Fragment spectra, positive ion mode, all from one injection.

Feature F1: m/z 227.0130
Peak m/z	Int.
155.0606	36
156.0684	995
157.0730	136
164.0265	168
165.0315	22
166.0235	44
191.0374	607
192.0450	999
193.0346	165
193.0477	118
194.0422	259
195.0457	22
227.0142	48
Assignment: Likely aminopyrrolnitrin, Nc1c(Cl)cccc1-c1c[nH]cc1Cl (C10H8Cl2N2, [M+H]+). (p = 0.70). Retention time: 1173 s.
Fragment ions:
  m/z 164.0265 C9H7ClN+ (loss of CH2ClN)
  m/z 191.0374 C10H8ClN2+ (loss of HCl)
  m/z 192.0450 C10H9ClN2+•
  m/z 227.0142 C10H9Cl2N2+ precursor
Chance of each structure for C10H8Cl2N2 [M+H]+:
  aminopyrrolnitrin, Nc1c(Cl)cccc1-c1c[nH]cc1Cl (0.70)
  other (0.30)

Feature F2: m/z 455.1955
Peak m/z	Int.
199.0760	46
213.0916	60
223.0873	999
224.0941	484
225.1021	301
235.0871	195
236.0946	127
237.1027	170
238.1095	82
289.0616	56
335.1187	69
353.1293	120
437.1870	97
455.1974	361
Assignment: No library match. Tentative formulas, best first: C28H27N2O4+ (score 0.77, explains 91%). Top candidate: [M+H]+ of C28H26N2O4. Assuming C28H27N2O4+: fragment formulas: 437.1870 C28H25N2O3+, 353.1293 C23H17N2O2+, 335.1187 C23H15N2O+, 289.0616 C17H9N2O3+, 237.1027 C15H13N2O+, 235.0871 C15H11N2O+, 225.1021 C14H13N2O+, 223.0873 C14H11N2O+, 213.0916 C14H13O2+, 199.0760 C13H11O2+. Retention time: 1163 s.

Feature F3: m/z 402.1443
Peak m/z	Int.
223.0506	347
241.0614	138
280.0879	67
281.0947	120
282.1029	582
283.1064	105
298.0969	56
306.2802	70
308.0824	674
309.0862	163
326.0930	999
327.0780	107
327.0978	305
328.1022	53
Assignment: Ion formula probably C23H20N3O4+. (p = 0.60). Retention time: 1167 s.
Fragment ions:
  m/z 223.0506 C13H7N2O2+
  m/z 241.0614 C13H9N2O3+
  m/z 280.0879 C19H10N3+
  m/z 281.0947 C19H11N3+•
  m/z 282.1029 C19H12N3+
  m/z 298.0969 C19H12N3O+
  m/z 326.0930 C20H12N3O2+ (loss of C3H8O2)
  m/z 327.0780 C20H11N2O3+ (loss of C3H9NO)

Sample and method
Organism or sample type: Pseudomonas aurantiaca
Mass spectrometer: maXis
Preparation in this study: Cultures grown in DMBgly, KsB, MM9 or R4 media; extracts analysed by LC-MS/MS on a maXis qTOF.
Strain: PB-St2
Title: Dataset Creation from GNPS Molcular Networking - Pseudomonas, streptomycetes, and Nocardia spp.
